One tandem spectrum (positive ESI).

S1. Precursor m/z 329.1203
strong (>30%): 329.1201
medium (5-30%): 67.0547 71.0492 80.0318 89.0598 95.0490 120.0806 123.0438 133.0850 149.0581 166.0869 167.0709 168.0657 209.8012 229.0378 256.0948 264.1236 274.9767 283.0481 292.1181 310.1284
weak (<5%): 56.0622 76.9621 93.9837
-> Losses from the precursor: C6H12O6 to 149.0581. Small ions: 120.0806 C8H10N+, 89.0598 C4H9O2+, 67.0547 C5H7+. Possible markers: 120.0806 (phenylalanine immonium), 89.0598 (polyethylene glycol unit). No formula scored well. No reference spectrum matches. Retention 36 s.

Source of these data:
Sample origin: Homo sapiens
Instrument: Q Exactive
Run details: time: day 1; material: arm skin swab; method: C18 reverse phase, positive ESI, Q Exactive; extract: ethanol-water (9:1)
Keywords: SEED, untargeted metabolomics, fecal
Accession: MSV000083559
